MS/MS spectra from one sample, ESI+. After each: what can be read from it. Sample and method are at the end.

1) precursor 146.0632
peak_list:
  53.0393: 60  # C4H5+ (C2H7NOS lost)
  55.0550: 999  # C4H7+ (C2H5NOS lost)
  56.0502: 24
  58.9957: 80  # C2H3S+ (C4H9NO lost)
  61.0114: 623  # C2H5S+ (C4H7NO lost)
  62.9298: 252
  64.9279: 225
  65.0063: 333  # CH5OS+ (C5H7N lost)
  67.0548: 52  # C5H7+ (CH5NOS lost)
  70.0658: 97  # C4H8N+ (C2H4OS lost)
  72.0450: 30
  75.0269: 186  # C3H7S+ (C3H5NO lost)
  81.0340: 172  # C5H5O+ (CH7NS lost)
  82.0657: 636  # C5H8N+ (CH4OS lost)
  87.0268: 662  # C4H7S+ (C2H5NO lost)
  98.0604: 482  # C5H8NO+ (CH4S lost)
  99.0444: 28
  100.0761: 54  # C5H10NO+ (CH2S lost)
  101.0423: 609  # C5H9S+ (CH3NO lost)
  103.9559: 29
  105.9542: 54
  118.0655: 96
  121.9663: 817
  123.9644: 822
  129.0369: 192  # C6H9OS+ (NH3 lost)
  135.9817: 53
  137.9803: 28
  146.0632: 653  # C6H12NOS+ (precursor)
ID: Tentatively 5-methylsulfinylpentyl nitrile, C[S+]([O-])CCCCC#N (C6H11NOS, [M+H]+). RT = 11.0 min.
Candidates for C6H11NOS [M+H]+, with the chance of each: 5-methylsulfinylpentyl nitrile, C[S+]([O-])CCCCC#N (0.54); not listed (0.46)

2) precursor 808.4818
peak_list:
  67.0549: 276  # C5H7+
  69.0706: 224  # C5H9+
  79.0548: 209  # C6H7+
  81.0705: 374  # C6H9+
  91.0547: 290  # C7H7+
  93.0703: 227  # C7H9+
  95.0861: 208  # C7H11+
  105.0701: 294  # C8H9+
  107.0860: 185  # C8H11+
  109.0650: 130  # C7H9O+
  109.1014: 130  # C8H13+
  119.0858: 180  # C9H11+
  133.1011: 265  # C10H13+
  163.1119: 150  # C11H15O+
  247.1689: 157  # C16H23O2+
  253.1433: 143  # C14H21O4+
  265.1792: 157
  275.1996: 219
  291.1940: 214
  321.2052: 318
  517.3145: 187
  611.3937: 999  # C37H55O7+ (C6H15NO6 lost)
  612.3968: 172
  613.4072: 189
  614.4077: 128  # C36H56NO7+ (C7H14O6 lost)
  629.4041: 891  # C37H57O8+ (C6H13NO5 lost)
  630.4022: 154  # C36H56NO8+ (C7H14O5 lost)
  808.4803: 152  # C43H70NO13+ (precursor)
ID: Ion formula probably C43H70NO13+. RT = 11.1 min

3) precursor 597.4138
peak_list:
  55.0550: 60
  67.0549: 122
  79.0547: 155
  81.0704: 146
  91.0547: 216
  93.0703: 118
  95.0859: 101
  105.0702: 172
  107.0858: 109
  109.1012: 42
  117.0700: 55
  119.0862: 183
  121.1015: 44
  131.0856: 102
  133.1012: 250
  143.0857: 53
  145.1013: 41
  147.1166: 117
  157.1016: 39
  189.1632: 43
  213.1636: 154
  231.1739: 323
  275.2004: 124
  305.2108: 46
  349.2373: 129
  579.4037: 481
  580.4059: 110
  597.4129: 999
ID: Low-mass fragments fit 157.1016 C12H13+, 147.1166 C11H15+, 145.1013 C11H13+, 143.0857 C11H11+, 133.1012 C10H13+, 131.0856 C10H11+, 121.1015 C9H13+, 119.0862 C9H11+, 117.0700 C9H9+, 109.1012 C8H13+, 107.0858 C8H11+, 105.0702 C8H9+, 95.0859 C7H11+, 93.0703 C7H9+, 91.0547 C7H7+, 81.0704 C6H9+, 79.0547 C6H7+. Possible markers: 91.0547 (benzyl or tropylium). RT = 11.1 min

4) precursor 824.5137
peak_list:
  67.0547: 191  # C5H7+
  69.0705: 103  # C5H9+
  79.0549: 165  # C6H7+
  81.0703: 196  # C6H9+
  83.0861: 134  # C6H11+
  91.0546: 204  # C7H7+
  93.0702: 193  # C7H9+
  95.0495: 124  # C6H7O+
  105.0704: 234  # C8H9+
  107.0859: 119  # C8H11+
  109.0651: 111  # C7H9O+
  119.0858: 119  # C9H11+
  131.0856: 142  # C10H11+
  133.1014: 128  # C10H13+
  145.1010: 217  # C11H13+
  149.0962: 136  # C10H13O+
  163.1116: 204  # C11H15O+
  219.1738: 109  # C15H23O+
  247.1695: 193  # C16H23O2+
  265.1797: 175  # C16H25O3+
  275.1999: 354
  321.2058: 411  # C19H29O4+
  349.2369: 169  # C21H33O4+
  595.4014: 135
  613.4091: 930  # C37H57O7+
  614.4140: 107
  645.4354: 999  # C38H61O8+ (C6H13NO5 lost)
  646.4361: 173
ID: Ion formula probably C44H74NO13+. RT = 11.1 min

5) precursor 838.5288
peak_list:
  67.0549: 207  # C5H7+
  69.0705: 145  # C5H9+
  79.0548: 219  # C6H7+
  81.0704: 430  # C6H9+
  83.0861: 96  # C6H11+
  91.0547: 201  # C7H7+
  93.0704: 224  # C7H9+
  95.0860: 179  # C7H11+
  105.0700: 230  # C8H9+
  107.0858: 140  # C8H11+
  109.0650: 135  # C7H9O+
  117.0704: 81  # C9H9+
  119.0856: 169  # C9H11+
  121.1013: 92  # C9H13+
  131.0858: 123  # C10H11+
  133.1009: 130  # C10H13+
  145.1012: 111  # C11H13+
  147.1165: 100  # C11H15+
  257.1892: 130
  275.2001: 944  # C18H27O2+
  276.2058: 83
  293.2114: 134  # C18H29O3+
  349.2363: 408
  367.2475: 78  # C21H35O5+
  623.4294: 341
  641.4409: 999  # C39H61O7+ (C6H15NO6 lost)
  642.4449: 191
  659.4492: 285
ID: Ion formula probably C45H76NO13+. RT = 11.1 min

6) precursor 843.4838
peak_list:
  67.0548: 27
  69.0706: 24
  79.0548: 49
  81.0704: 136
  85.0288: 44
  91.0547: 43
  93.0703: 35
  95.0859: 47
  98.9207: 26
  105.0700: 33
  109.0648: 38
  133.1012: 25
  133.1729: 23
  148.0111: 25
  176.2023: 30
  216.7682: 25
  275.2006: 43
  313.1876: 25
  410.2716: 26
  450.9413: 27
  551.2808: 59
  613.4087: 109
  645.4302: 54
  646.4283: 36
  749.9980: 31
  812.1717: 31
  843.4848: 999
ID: Low-mass fragments fit 133.1012 C10H13+, 109.0648 C7H9O+, 105.0700 C8H9+, 95.0859 C7H11+, 93.0703 C7H9+, 91.0547 C7H7+, 85.0288 C4H5O2+, 81.0704 C6H9+, 79.0548 C6H7+, 67.0548 C5H7+. Possible markers: 91.0547 (benzyl or tropylium). RT = 11.2 min

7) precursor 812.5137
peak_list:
  67.0549: 221  # C5H7+
  69.0705: 67  # C5H9+
  79.0549: 234  # C6H7+
  81.0704: 320  # C6H9+
  83.0860: 59  # C6H11+
  91.0546: 134  # C7H7+
  93.0703: 233  # C7H9+
  95.0496: 69  # C6H7O+
  95.0858: 152  # C7H11+
  105.0703: 85  # C8H9+
  107.0859: 76  # C8H11+
  109.1015: 68  # C8H13+
  119.0859: 96  # C9H11+
  121.1014: 85  # C9H13+
  123.0806: 68  # C8H11O+
  125.0962: 87  # C8H13O+
  131.0852: 60  # C10H11+
  133.1012: 70  # C10H13+
  227.1276: 56  # C12H19O4+
  273.1851: 137  # C18H25O2+
  291.1946: 213
  307.2262: 554
  365.2302: 92
  383.2439: 83  # C21H35O6+
  597.4138: 346
  598.4153: 103
  615.4250: 999  # C37H59O7+ (C6H15NO6 lost)
  616.4279: 206
ID: Ion formula probably C43H74NO13+. RT = 11.2 min

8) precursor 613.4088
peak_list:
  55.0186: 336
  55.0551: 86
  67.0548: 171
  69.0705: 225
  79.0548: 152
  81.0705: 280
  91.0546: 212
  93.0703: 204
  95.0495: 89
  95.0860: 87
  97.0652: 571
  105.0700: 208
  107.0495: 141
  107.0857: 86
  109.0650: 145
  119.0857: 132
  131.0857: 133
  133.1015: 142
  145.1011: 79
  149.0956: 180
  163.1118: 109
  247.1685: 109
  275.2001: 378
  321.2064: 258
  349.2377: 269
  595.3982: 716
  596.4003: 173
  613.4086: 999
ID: Low-mass fragments fit 163.1118 C11H15O+, 145.1011 C11H13+, 133.1015 C10H13+, 131.0857 C10H11+, 119.0857 C9H11+, 109.0650 C7H9O+, 107.0857 C8H11+, 107.0495 C7H7O+, 105.0700 C8H9+, 97.0652 C6H9O+, 95.0860 C7H11+, 95.0495 C6H7O+, 93.0703 C7H9+, 91.0546 C7H7+, 81.0705 C6H9+, 79.0548 C6H7+, 69.0705 C5H9+, 67.0548 C5H7+. Possible markers: 91.0546 (benzyl or tropylium). RT = 11.2 min

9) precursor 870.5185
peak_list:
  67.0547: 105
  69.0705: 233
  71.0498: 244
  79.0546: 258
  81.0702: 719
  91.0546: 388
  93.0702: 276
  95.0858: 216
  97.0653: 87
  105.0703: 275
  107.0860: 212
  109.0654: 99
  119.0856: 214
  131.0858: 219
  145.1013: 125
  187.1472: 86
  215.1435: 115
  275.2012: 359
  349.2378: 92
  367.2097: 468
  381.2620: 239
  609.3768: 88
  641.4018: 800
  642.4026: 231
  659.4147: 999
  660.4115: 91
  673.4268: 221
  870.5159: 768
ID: Low-mass fragments fit 145.1013 C11H13+, 131.0858 C10H11+, 119.0856 C9H11+, 109.0654 C7H9O+, 107.0860 C8H11+, 105.0703 C8H9+, 97.0653 C6H9O+, 95.0858 C7H11+, 93.0702 C7H9+, 91.0546 C7H7+, 81.0702 C6H9+, 79.0546 C6H7+, 71.0498 C4H7O+, 69.0705 C5H9+, 67.0547 C5H7+. Possible markers: 91.0546 (benzyl or tropylium). RT = 11.3 min

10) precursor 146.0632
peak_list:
  53.0395: 69  # C4H5+ (C2H7NOS lost)
  54.0346: 37
  55.0187: 36
  55.0550: 999  # C4H7+ (C2H5NOS lost)
  58.9957: 57  # C2H3S+ (C4H9NO lost)
  61.0114: 628  # C2H5S+ (C4H7NO lost)
  62.9297: 259
  64.9280: 248
  65.0063: 322  # CH5OS+ (C5H7N lost)
  67.0549: 24
  70.0658: 110  # C4H8N+ (C2H4OS lost)
  75.0269: 168  # C3H7S+ (C3H5NO lost)
  81.0340: 202  # C5H5O+ (CH7NS lost)
  82.0657: 594  # C5H8N+ (CH4OS lost)
  87.0268: 553  # C4H7S+ (C2H5NO lost)
  98.0604: 422  # C5H8NO+ (CH4S lost)
  100.0761: 42  # C5H10NO+ (CH2S lost)
  101.0423: 568  # C5H9S+ (CH3NO lost)
  103.9559: 37
  105.9541: 56
  118.0655: 98
  121.9663: 630
  122.9700: 41
  123.9644: 886
  129.0370: 173  # C6H9OS+ (NH3 lost)
  135.9819: 41
  137.9800: 60
  146.0632: 550  # C6H12NOS+ (precursor)
ID: Tentatively 5-methylsulfinylpentyl nitrile, C[S+]([O-])CCCCC#N (C6H11NOS, [M+H]+). RT = 11.3 min.
Candidates for C6H11NOS [M+H]+, with the chance of each: 5-methylsulfinylpentyl nitrile, C[S+]([O-])CCCCC#N (0.54); not listed (0.46)

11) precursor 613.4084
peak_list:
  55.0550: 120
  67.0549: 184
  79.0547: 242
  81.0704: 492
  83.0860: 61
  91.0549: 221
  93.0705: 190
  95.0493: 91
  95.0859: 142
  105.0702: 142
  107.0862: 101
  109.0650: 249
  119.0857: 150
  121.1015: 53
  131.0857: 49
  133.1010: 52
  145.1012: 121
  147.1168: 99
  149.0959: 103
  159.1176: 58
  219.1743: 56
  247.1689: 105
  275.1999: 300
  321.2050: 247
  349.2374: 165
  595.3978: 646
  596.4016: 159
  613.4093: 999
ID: Low-mass fragments fit 159.1176 C12H15+, 149.0959 C10H13O+, 147.1168 C11H15+, 145.1012 C11H13+, 133.1010 C10H13+, 131.0857 C10H11+, 121.1015 C9H13+, 119.0857 C9H11+, 109.0650 C7H9O+, 107.0862 C8H11+, 105.0702 C8H9+, 95.0859 C7H11+, 95.0493 C6H7O+, 93.0705 C7H9+, 91.0549 C7H7+, 83.0860 C6H11+, 81.0704 C6H9+, 79.0547 C6H7+. Possible markers: 91.0549 (benzyl or tropylium). RT = 11.4 min

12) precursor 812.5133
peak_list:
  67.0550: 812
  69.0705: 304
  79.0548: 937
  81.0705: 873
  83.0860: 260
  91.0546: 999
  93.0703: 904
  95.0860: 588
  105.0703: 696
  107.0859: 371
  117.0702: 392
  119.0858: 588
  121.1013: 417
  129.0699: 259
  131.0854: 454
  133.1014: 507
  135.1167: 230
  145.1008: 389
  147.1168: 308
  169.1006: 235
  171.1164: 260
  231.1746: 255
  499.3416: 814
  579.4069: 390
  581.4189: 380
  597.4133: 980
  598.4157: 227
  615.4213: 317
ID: Low-mass fragments fit 147.1168 C11H15+, 135.1167 C10H15+, 133.1014 C10H13+, 131.0854 C10H11+, 129.0699 C10H9+, 121.1013 C9H13+, 119.0858 C9H11+, 117.0702 C9H9+, 107.0859 C8H11+, 105.0703 C8H9+, 95.0860 C7H11+, 93.0703 C7H9+, 91.0546 C7H7+, 83.0860 C6H11+, 81.0705 C6H9+, 79.0548 C6H7+, 69.0705 C5H9+. Possible markers: 91.0546 (benzyl or tropylium). RT = 11.4 min

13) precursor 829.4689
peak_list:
  67.0550: 46  # C5H7+
  69.0705: 25  # C5H9+
  79.0548: 58  # C6H7+
  81.0706: 27  # C6H9+
  91.0546: 92  # C7H7+
  93.0697: 78  # C7H9+
  95.0862: 34  # C7H11+
  105.0703: 29  # C8H9+
  107.0862: 26  # C8H11+
  182.1825: 31
  314.6961: 26
  422.4245: 38
  505.0017: 27
  533.2682: 49
  537.2638: 104
  829.4695: 999  # C44H70NaO13+ (precursor)
ID: Likely formula C44H70O13 ([M+Na]+, ion C44H70NaO13+). A better scan would help confirm this. RT = 11.5 min

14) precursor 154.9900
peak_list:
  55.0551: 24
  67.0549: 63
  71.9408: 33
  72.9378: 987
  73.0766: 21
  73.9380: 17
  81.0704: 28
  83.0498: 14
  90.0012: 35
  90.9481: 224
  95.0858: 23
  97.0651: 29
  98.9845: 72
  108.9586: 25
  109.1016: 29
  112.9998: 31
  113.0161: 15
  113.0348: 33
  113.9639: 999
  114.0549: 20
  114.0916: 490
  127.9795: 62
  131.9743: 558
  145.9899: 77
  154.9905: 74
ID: Likely inorganic or metal-containing ion. RT = 11.6 min

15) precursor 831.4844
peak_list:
  59.9823: 13
  67.0549: 25  # C5H7+
  69.0705: 16  # C5H9+
  73.0289: 16  # C3H5O2+
  79.0548: 19  # C6H7+
  81.0706: 37  # C6H9+
  91.0549: 21  # C7H7+
  93.0707: 25  # C7H9+
  121.1017: 21  # C9H13+
  160.1837: 15
  286.1353: 16  # C21H18O+•
  290.1676: 17  # C21H22O+•
  347.2214: 24  # C21H31O4+
  350.0613: 19  # C14H15NaO9+•
  507.2563: 105  # C25H40NaO9+
  831.4868: 999  # C44H72NaO13+ (precursor)
ID: Ion formula probably C44H72NaO13+. A better scan would help confirm this. RT = 11.7 min

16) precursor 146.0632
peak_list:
  53.0393: 41  # C4H5+ (C2H7NOS lost)
  55.0550: 819  # C4H7+ (C2H5NOS lost)
  56.0503: 29
  58.9957: 51  # C2H3S+ (C4H9NO lost)
  61.0114: 515  # C2H5S+ (C4H7NO lost)
  62.9298: 252
  64.9280: 277
  65.0063: 300  # CH5OS+ (C5H7N lost)
  67.0547: 30
  70.0657: 91  # C4H8N+ (C2H4OS lost)
  72.0449: 40
  75.0269: 129  # C3H7S+ (C3H5NO lost)
  81.0341: 107  # C5H5O+ (CH7NS lost)
  82.0657: 518  # C5H8N+ (CH4OS lost)
  87.0268: 479  # C4H7S+ (C2H5NO lost)
  98.0604: 324  # C5H8NO+ (CH4S lost)
  100.0761: 31
  101.0423: 454  # C5H9S+ (CH3NO lost)
  103.9559: 44
  105.9537: 55
  118.0654: 83
  121.9663: 661
  122.9695: 45
  123.9644: 999
  129.0369: 137  # C6H9OS+ (NH3 lost)
  135.9821: 35
  137.9801: 44
  146.0632: 492  # C6H12NOS+ (precursor)
ID: Ion formula C6H12NOS+; adduct and structure open. RT = 11.7 min

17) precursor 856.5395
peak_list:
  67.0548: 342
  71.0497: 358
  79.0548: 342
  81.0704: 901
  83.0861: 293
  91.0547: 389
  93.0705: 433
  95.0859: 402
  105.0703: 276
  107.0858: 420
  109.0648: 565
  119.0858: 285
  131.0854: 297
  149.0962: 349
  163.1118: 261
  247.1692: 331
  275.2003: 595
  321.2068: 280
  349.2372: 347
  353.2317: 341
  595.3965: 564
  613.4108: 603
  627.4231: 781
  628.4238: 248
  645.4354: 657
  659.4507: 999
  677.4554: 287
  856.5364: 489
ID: Low-mass fragments fit 163.1118 C11H15O+, 149.0962 C10H13O+, 131.0854 C10H11+, 119.0858 C9H11+, 109.0648 C7H9O+, 107.0858 C8H11+, 105.0703 C8H9+, 95.0859 C7H11+, 93.0705 C7H9+, 91.0547 C7H7+, 83.0861 C6H11+, 81.0704 C6H9+, 79.0548 C6H7+, 71.0497 C4H7O+, 67.0548 C5H7+. Possible markers: 91.0547 (benzyl or tropylium). RT = 11.8 min

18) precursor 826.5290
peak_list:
  67.0548: 157  # C5H7+
  69.0706: 105  # C5H9+
  79.0549: 94  # C6H7+
  81.0704: 244  # C6H9+
  83.0863: 135  # C6H11+
  91.0546: 138  # C7H7+
  93.0704: 191  # C7H9+
  95.0861: 158  # C7H11+
  105.0704: 137  # C8H9+
  111.0805: 160  # C7H11O+
  113.0965: 118  # C7H13O+
  119.0857: 104  # C9H11+
  133.1009: 130  # C10H13+
  147.1167: 104  # C11H15+
  165.1275: 99  # C11H17O+
  249.1852: 146  # C16H25O2+
  275.2009: 390  # C18H27O2+
  277.2160: 57  # C18H29O2+
  321.2062: 194  # C19H29O4+
  349.2348: 215
  597.4134: 438
  598.4070: 84
  615.4239: 999
  616.4283: 229
  629.4401: 384  # C38H61O7+ (C6H15NO6 lost)
  630.4389: 61  # C37H60NO7+ (C7H16O6 lost)
  647.4542: 312  # C38H63O8+ (C6H13NO5 lost)
  826.5305: 102  # C44H76NO13+ (precursor)
ID: Ion formula probably C44H76NO13+. This ion alone may not settle the call. RT = 11.8 min

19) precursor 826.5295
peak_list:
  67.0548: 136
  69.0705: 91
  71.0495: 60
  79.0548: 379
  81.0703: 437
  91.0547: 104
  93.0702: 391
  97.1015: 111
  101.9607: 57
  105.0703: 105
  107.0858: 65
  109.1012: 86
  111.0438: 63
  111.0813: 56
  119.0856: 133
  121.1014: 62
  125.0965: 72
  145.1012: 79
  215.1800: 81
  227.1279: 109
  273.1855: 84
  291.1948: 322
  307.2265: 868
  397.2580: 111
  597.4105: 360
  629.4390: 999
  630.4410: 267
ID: Low-mass fragments fit 145.1012 C11H13+, 125.0965 C8H13O+, 121.1014 C9H13+, 119.0856 C9H11+, 111.0438 C6H7O2+, 109.1012 C8H13+, 107.0858 C8H11+, 105.0703 C8H9+, 97.1015 C7H13+, 93.0702 C7H9+, 91.0547 C7H7+, 81.0703 C6H9+, 79.0548 C6H7+, 71.0495 C4H7O+, 69.0705 C5H9+, 67.0548 C5H7+. RT = 12.0 min

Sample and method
Study design: Arabidopsis Col-0 plants were locally inoculated with avirulent or virulent Pseudomonas syringae, or MgCl2 as control, to induce systemic acquired resistance. Metabolomics of local infected leaves and uninfected distal leaves was compared.
Run type: pooled QC
Study: MetaboLights MTBLS1550 - GNPS Metabolomics analysis identifies metabolites associated with systemic acquired resistance in Arabidopsis
